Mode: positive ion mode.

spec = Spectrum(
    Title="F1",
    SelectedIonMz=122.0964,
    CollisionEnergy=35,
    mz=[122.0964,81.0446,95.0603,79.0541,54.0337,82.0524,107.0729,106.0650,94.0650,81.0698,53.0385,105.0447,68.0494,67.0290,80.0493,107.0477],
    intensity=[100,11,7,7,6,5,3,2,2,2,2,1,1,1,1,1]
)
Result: Precursor loses C5H8 to 54.0337. C8H12N+; most likely C8H11N as [M+H]+. No structure assigned. Confidence 1.00. The spectrum may be mixed. Observed at 10.2 min.
Chance of each structure for C8H11N [M+H]+: 2,4,6-Trimethylpyridine, Cc1cc(C)nc(C)c1 (0.46); 2,3,6-trimethylpyridine, Cc1ccc(C)c(C)n1 (0.06); other (0.48)

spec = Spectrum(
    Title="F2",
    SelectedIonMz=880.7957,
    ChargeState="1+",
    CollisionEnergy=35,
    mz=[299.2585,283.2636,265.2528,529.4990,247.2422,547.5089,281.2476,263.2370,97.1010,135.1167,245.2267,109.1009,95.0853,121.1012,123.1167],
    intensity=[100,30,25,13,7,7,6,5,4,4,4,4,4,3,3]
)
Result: Best ion formula, uncertain: C54H106NO7+. Another ion of the same compound would help confirm this. Confidence 0.75. Observed at 10.2 min.

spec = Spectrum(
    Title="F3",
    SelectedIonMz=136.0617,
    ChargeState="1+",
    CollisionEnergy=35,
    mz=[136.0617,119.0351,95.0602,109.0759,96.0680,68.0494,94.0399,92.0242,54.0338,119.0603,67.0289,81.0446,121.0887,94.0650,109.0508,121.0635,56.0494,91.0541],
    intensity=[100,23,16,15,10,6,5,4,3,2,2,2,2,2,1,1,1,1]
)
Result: Precursor loses NH3 to 119.0351. Ion formula C5H6N5+; adduct and structure open. Observed at 10.2 min.

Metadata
Source: Homo sapiens
Acquired on: Thermo Orbitrap Fusion Lumos Tribrid
Run details: method: reversed-phase positive mode; material: pre-infusion CD19 CAR-T cells; clinical group: leukemia; outcome: Long term responders; sample source: CAR-T cells
Study: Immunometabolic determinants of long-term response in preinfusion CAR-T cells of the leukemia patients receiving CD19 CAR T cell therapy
